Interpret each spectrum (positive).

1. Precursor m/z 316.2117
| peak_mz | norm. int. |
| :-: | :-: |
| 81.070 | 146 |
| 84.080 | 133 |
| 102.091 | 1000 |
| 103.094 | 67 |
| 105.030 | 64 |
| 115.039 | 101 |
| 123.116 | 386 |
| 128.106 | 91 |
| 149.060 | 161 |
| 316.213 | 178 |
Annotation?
Ion C16H30NO5+, likely [M+H]+ of C16H29NO5; structure open. Likely class: Fatty Acyls. Estimated probability 0.90. It comes off at 2.3 min.
Annotated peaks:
  316.213 C16H30NO5+ precursor
  149.060 C9H9O2+ loss of C7H21NO3
  123.116 C9H15+ loss of C7H15NO5
  115.039 C5H7O3+
  102.091 C5H12NO+
  84.080 C5H10N+
  81.070 C6H9+
Structure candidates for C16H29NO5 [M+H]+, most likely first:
  COC(=O)CCC(=O)OCCN1C(C)(C)CC(O)CC1(C)C (0.11)
  CC1(C)CC(OC(=O)CCCC(=O)O)CC(C)(C)N1CCO (in silico) (0.03)
  COC(=O)CCC(=O)OC1CC(C)(C)N(CCO)C(C)(C)C1 (in silico) (0.03)
  not listed (0.83)

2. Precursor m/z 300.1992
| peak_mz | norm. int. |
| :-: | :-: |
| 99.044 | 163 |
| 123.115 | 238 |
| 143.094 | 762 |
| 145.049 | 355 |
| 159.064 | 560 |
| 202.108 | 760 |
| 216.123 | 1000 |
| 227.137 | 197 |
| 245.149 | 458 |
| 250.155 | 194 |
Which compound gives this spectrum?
Low-mass fragments fit 99.044 C5H7O2+. No formula scored well. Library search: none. It comes off at 2.6 min.

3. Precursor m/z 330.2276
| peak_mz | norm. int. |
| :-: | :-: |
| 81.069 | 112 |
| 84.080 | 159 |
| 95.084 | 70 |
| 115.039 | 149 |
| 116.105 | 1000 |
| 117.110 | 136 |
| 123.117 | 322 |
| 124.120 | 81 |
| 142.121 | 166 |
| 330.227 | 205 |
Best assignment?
Composition C17H32NO5+; not identified further. A better scan would help confirm this. It comes off at 2.6 min.

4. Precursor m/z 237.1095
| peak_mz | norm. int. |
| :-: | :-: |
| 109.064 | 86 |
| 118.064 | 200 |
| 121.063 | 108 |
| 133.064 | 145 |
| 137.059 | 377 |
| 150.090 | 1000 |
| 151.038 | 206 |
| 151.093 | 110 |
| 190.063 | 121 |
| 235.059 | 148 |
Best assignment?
Low-mass fragments fit 118.064 C8H8N+. No formula scored well. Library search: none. It comes off at 2.9 min.

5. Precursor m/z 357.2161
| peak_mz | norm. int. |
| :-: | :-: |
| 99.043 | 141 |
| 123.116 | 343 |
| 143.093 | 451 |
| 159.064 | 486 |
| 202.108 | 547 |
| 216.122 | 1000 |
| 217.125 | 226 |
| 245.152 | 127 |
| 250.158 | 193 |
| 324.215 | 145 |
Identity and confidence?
Probably not a sample metabolite as such: magnesium adduct ion, MgC17H34N2O2Cl+. Estimated probability 0.51. It comes off at 2.9 min.

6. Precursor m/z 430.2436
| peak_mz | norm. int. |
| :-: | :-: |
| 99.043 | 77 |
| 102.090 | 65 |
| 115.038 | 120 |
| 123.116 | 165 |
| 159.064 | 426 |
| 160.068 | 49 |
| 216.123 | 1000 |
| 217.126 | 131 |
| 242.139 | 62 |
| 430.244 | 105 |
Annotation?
Likely COC(=O)CCC(=O)OCCN1C(C)(C)CC(OC(=O)CCC(=O)OC)CC1(C)C (C21H35NO8, [M+H]+). Likely class: Carboxylic acids and derivatives. Estimated probability 0.78. It comes off at 3.0 min.
Annotated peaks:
  430.244 C21H36NO8+ precursor
  242.139 C12H20NO4+ loss of C9H16O4
  216.123 C10H18NO4+
  159.064 C7H11O4+ from *CCOC(=O)CCC(=O)OC
  123.116 C9H15+
  115.038 C5H7O3+ from *C(=O)CCC(=O)OC
  102.090 C5H12NO+
  99.043 C5H7O2+
Structure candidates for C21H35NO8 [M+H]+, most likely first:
  COC(=O)CCC(=O)OCCN1C(C)(C)CC(OC(=O)CCC(=O)OC)CC1(C)C (0.78)
  not listed (0.22)

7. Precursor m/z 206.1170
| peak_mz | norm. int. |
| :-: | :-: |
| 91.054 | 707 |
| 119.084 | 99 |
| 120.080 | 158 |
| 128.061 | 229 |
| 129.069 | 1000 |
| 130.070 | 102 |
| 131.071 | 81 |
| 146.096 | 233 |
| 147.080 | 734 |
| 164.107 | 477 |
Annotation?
Tentatively N-(3-oxo-1-phenylbutan-2-yl)acetamide, CC(=O)NC(Cc1ccccc1)C(C)=O (C12H15NO2, [M+H]+). Estimated probability 0.61. It comes off at 3.0 min.
Annotated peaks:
  164.107 C10H14NO+ loss of C2H2O
  147.080 C10H11O+ loss of C2H5NO
  146.096 C10H12N+ loss of C2H4O2
  129.069 C10H9+ loss of C2H7NO2
  120.080 C8H10N+ loss of C4H6O2
  119.084 C9H11+ loss of C3H5NO2
  91.054 C7H7+ loss of C5H9NO2
Structure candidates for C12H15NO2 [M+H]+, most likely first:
  N-(3-oxo-1-phenylbutan-2-yl)acetamide, CC(=O)NC(Cc1ccccc1)C(C)=O (0.61)
  not listed (0.39)

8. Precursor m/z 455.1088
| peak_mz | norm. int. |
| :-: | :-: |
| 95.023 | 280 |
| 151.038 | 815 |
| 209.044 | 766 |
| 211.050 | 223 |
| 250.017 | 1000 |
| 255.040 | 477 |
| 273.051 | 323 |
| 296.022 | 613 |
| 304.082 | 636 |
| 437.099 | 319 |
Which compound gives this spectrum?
Low-mass fragments fit 95.023 C4H3N2O+. No formula scored well. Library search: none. It comes off at 3.2 min.

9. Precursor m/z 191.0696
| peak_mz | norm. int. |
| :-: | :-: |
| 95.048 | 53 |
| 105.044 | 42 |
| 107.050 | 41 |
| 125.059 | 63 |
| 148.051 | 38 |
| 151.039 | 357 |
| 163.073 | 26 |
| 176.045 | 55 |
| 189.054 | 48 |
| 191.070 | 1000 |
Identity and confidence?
Tentatively Altechromone A, Cc1cc(=O)c2c(C)cc(O)cc2o1 (C11H10O3, [M+H]+). Likely class: Benzopyrans. Estimated probability 0.52. It comes off at 3.2 min.
Annotated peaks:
  191.070 C11H11O3+ precursor
  176.045 C10H8O3+•
  151.039 C8H7O3+ loss of C3H4
  148.051 C9H8O2+•
  125.059 C7H9O2+ loss of C4H2O
  95.048 C6H7O+ loss of C5H4O2
Structure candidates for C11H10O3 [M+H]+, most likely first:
  Altechromone A, Cc1cc(=O)c2c(C)cc(O)cc2o1 (0.52)
  7-Hydroxy-3,5-dimethyl-1H-isochromen-1-one, Cc1cc2c(C)cc(O)cc2c(=O)o1 (0.07)
  6-hydroxy-2,7-dimethylchromen-4-one, Cc1cc(=O)c2cc(O)c(C)cc2o1 (0.07)
  7-hydroxy-2,8-dimethylchromen-4-one, Cc1cc(=O)c2ccc(O)c(C)c2o1 (0.07)
  not listed (0.27)

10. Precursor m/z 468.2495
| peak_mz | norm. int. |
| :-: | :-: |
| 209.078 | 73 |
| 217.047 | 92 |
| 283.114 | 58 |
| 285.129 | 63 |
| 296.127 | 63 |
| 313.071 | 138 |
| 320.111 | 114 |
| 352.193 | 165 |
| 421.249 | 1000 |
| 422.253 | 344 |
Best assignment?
Composition C26H34N3O5+; not identified further. It comes off at 3.2 min.

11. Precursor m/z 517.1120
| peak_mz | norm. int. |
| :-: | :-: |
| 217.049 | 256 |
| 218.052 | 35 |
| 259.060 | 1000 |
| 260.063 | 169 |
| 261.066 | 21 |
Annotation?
Tentative composition C28H21O10+. Estimated probability 0.59. It comes off at 3.4 min.
Annotated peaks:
  259.060 C14H11O5+
  217.049 C12H9O4+

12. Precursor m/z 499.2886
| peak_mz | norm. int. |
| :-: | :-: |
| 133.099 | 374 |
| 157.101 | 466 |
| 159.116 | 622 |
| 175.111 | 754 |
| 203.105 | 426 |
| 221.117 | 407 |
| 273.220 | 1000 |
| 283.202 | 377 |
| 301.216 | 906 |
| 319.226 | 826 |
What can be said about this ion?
Losses from the precursor: C6H12O6 to 319.226. Low-mass fragments fit 159.116 C12H15+, 157.101 C12H13+. No formula scored well. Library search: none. It comes off at 3.5 min.

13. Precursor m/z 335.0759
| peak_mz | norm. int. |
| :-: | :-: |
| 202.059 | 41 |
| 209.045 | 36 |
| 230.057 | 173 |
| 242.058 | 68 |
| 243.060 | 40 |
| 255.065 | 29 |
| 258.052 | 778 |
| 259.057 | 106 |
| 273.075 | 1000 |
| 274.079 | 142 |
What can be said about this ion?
Tentatively COc1cc(O)cc(C(=O)O)c1Oc1cc(C)cc(O)c1C(=O)O or a related isomer (C16H14O8, [M+H]+). Estimated probability 0.51. It comes off at 3.6 min.
Annotated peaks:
  273.075 C15H13O5+ loss of CH2O3
  258.052 C14H10O5+•
  230.057 C13H10O4+•
Structure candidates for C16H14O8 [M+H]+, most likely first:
  COc1cc(O)cc(C(=O)O)c1Oc1cc(C)cc(O)c1C(=O)O (0.24)
  Barceloneic acid B, COc1cc(O)c(Oc2cc(C)cc(O)c2C(=O)O)c(C(=O)O)c1 (0.10)
  not listed (0.66)

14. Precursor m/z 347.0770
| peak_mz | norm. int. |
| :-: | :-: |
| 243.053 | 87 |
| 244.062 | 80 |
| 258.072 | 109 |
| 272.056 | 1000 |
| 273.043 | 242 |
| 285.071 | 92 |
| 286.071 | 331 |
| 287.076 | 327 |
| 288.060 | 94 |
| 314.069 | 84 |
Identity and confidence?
Composition C17H15O8+; not identified further. A better scan would help confirm this. Some main peaks are unassigned, so the spectrum may be mixed. It comes off at 3.7 min.

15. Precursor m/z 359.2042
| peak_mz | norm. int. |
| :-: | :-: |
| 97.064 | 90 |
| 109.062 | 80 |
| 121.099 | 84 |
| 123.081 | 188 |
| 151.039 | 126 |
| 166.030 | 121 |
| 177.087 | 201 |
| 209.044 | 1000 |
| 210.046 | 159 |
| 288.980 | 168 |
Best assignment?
Composition C14H27N6O5+; not identified further. A better scan would help confirm this. Some main peaks are unassigned, so the spectrum may be mixed. It comes off at 3.7 min.

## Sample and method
Sample origin: Pseudogymnoascus pannorum
Acquired on: impact HD
Preparation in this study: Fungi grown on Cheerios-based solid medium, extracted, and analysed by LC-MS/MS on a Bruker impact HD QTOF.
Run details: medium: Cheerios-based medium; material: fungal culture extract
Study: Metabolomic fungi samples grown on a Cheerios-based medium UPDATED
Keywords: Metabolomic, fungi, Microbes, Cheerios
